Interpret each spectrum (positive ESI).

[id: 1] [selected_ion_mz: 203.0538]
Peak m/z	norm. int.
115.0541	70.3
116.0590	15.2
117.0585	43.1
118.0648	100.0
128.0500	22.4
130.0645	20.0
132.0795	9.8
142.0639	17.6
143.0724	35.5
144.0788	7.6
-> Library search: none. No formula scored well. Fragments with one fitting formula: 115.0541 C9H7+. RT = 2.1 min

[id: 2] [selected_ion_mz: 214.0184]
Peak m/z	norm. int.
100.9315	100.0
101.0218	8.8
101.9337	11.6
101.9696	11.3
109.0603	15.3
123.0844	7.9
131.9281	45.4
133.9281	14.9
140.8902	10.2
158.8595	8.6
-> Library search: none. No formula scored well. RT = 1.4 min

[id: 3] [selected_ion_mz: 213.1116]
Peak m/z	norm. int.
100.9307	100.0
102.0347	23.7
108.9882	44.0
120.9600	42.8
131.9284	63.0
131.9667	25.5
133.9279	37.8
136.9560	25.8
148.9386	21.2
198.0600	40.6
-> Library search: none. No formula scored well. Fragments with one fitting formula: 102.0347 C7H4N+. RT = 0.5 min

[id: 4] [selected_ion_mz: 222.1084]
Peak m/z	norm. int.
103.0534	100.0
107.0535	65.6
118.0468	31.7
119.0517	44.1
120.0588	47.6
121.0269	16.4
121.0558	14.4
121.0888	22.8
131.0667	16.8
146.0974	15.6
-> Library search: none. No formula scored well. Fragments with one fitting formula: 146.0974 C10H12N+. RT = 2.7 min

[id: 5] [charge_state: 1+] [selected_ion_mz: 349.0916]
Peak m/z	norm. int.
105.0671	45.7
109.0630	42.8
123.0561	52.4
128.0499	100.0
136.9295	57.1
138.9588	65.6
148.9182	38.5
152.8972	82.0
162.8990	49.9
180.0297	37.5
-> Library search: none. No formula scored well. Fragments with one fitting formula: 128.0499 C9H6N+. RT = 2.6 min

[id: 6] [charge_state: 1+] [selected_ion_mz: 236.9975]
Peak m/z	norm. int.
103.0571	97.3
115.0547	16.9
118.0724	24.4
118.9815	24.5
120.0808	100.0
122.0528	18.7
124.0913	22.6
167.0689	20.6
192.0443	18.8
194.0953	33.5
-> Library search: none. No formula scored well. RT = 1.8 min

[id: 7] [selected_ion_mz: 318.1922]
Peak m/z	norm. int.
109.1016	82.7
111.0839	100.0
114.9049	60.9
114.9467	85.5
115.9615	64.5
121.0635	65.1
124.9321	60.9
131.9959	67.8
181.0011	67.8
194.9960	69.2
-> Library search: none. No formula scored well. Fragments with one fitting formula: 109.1016 C8H13+. RT = 2.4 min

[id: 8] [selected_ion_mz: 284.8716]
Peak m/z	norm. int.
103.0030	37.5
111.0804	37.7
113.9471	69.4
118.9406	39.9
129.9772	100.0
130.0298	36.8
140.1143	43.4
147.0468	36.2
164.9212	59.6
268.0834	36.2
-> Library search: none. No formula scored well. RT = 2.1 min

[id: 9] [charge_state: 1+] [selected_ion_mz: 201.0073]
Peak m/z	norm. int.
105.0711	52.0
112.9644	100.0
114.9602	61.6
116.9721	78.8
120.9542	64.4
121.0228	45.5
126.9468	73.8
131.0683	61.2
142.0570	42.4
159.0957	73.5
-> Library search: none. No formula scored well. RT = 0.3 min

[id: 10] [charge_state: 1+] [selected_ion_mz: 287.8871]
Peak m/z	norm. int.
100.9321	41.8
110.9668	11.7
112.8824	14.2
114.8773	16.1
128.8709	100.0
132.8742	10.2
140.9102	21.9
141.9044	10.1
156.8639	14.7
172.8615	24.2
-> Reads as inorganic or metal-containing ion. Confidence 0.65. RT = 1.4 min

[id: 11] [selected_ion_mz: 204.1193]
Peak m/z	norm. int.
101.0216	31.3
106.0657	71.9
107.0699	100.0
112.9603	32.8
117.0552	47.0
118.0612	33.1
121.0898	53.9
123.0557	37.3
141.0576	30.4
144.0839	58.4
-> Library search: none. No formula scored well. Fragments with one fitting formula: 107.0699 C4H11O3+. RT = 0.8 min

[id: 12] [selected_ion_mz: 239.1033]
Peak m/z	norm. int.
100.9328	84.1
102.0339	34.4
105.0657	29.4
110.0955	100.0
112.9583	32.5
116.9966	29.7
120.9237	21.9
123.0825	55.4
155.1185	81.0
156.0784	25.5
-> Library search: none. No formula scored well. Fragments with one fitting formula: 105.0657 C3H9N2O2+, 102.0339 C7H4N+. RT = 0.9 min

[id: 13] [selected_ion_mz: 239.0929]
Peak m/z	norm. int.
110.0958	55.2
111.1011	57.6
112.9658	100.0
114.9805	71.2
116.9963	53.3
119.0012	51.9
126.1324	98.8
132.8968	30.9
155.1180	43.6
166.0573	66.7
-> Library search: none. No formula scored well. Fragments with one fitting formula: 110.0958 C7H12N+. RT = 0.3 min

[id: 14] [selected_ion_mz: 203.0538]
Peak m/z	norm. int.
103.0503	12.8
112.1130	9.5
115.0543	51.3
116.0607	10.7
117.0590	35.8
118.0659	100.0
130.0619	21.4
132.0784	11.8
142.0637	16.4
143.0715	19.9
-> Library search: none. No formula scored well. Fragments with one fitting formula: 115.0543 C9H7+. RT = 2.5 min

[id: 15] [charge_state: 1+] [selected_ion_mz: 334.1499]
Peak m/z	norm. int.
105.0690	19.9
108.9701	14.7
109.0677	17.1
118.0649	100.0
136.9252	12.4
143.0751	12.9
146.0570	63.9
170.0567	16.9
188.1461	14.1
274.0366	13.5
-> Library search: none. No formula scored well. Fragments with one fitting formula: 118.0649 C8H8N+. RT = 2.8 min

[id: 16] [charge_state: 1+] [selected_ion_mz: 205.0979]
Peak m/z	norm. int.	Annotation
115.0546	64.6	C9H7+ (loss of C2H6N2O2)
116.0576	17.9
117.0596	49.2
118.0650	100.0	C8H8N+ (loss of C3H5NO2)
119.0671	10.0
130.0639	17.0
132.0770	11.9
142.0647	18.3	C10H8N+ (loss of CH5NO2)
143.0723	41.7	C10H9N+•
144.0763	9.4
-> Likely formula C11H12N2O2 ([M+H]+, ion C11H13N2O2+). This scan alone may not settle the call. Confidence 0.79. RT = 2.4 min.
Structure candidates for C11H12N2O2 [M+H]+, most likely first: Tryptophan, NC(Cc1c[nH]c2ccccc12)C(=O)O: 0.13 | not listed: 0.87

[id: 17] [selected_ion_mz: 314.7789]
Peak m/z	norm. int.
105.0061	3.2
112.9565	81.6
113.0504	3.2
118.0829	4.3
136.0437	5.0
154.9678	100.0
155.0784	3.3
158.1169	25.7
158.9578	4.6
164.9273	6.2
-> Reads as inorganic or metal-containing ion. Confidence 0.80. RT = 1.8 min

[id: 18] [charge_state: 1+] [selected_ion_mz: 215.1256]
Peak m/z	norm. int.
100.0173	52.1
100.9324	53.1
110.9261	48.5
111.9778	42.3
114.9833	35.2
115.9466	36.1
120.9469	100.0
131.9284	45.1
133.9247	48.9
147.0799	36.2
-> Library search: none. No formula scored well. RT = 0.4 min

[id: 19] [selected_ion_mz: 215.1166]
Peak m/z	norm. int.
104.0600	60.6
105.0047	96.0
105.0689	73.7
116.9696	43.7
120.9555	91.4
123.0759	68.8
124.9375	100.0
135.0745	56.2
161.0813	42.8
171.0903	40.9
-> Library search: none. No formula scored well. RT = 1.0 min

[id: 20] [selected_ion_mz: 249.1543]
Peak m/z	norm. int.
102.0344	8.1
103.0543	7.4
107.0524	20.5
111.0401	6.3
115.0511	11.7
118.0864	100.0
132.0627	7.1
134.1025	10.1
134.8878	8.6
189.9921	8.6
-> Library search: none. No formula scored well. Fragments with one fitting formula: 118.0864 C5H12NO2+. RT = 2.3 min

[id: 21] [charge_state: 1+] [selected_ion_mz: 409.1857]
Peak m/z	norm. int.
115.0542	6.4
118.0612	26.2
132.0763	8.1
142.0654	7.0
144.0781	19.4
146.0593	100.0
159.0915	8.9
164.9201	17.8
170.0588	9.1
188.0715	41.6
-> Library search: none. No formula scored well. Fragments with one fitting formula: 159.0915 C10H11N2+, 142.0654 C10H8N+, 115.0542 C9H7+. RT = 2.2 min

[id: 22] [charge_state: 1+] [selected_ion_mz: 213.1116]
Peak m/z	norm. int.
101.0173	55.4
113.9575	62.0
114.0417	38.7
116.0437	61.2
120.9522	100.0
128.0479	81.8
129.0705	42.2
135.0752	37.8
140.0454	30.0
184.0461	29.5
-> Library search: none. No formula scored well. Fragments with one fitting formula: 140.0454 C5H6N3O2+. RT = 1.0 min

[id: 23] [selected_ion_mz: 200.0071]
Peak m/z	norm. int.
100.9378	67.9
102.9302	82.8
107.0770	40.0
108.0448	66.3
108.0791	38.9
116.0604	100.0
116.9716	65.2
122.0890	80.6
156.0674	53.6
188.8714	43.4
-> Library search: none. No formula scored well. RT = 0.8 min

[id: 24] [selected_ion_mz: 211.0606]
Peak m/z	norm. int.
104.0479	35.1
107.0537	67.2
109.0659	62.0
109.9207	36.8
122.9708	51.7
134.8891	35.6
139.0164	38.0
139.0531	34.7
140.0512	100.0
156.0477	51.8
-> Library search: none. No formula scored well. RT = 2.3 min

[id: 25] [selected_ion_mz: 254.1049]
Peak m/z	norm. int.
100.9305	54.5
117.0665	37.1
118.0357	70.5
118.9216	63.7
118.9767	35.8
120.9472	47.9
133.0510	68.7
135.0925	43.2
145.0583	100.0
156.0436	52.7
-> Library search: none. No formula scored well. RT = 2.5 min

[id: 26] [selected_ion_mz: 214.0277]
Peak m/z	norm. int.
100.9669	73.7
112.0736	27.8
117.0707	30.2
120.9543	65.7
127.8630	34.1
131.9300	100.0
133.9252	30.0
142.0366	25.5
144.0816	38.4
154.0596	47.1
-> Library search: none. No formula scored well. RT = 0.4 min

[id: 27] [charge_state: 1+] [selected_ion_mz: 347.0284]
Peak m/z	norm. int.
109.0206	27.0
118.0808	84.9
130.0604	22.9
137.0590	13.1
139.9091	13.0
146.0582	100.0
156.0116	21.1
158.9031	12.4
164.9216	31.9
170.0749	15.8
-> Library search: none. No formula scored well. RT = 2.2 min

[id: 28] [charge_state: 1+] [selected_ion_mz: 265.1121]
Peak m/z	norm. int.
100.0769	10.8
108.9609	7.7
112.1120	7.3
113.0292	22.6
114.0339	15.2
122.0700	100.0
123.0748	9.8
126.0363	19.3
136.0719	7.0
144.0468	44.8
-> The ion is C12H17N4OS+. RT = 1.5 min

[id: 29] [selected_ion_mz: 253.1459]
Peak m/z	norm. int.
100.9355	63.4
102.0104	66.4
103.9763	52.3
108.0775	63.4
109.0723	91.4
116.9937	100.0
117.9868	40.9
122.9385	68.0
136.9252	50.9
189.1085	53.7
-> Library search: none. No formula scored well. RT = 0.9 min

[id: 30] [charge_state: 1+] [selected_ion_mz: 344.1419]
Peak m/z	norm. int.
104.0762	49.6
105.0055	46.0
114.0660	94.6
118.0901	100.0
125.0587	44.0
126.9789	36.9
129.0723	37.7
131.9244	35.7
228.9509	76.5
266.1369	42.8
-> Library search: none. No formula scored well. Fragments with one fitting formula: 114.0660 C4H8N3O+. RT = 2.7 min

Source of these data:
Listed for the study as a whole: rat, mouse
Instrument: 6530 QTOF/MS
Preparation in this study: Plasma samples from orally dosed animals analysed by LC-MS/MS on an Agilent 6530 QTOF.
Run details: time: 1 h; material: plasma
Dataset: sildenafil oral dosing in vivo data at rat, mouse
Accession: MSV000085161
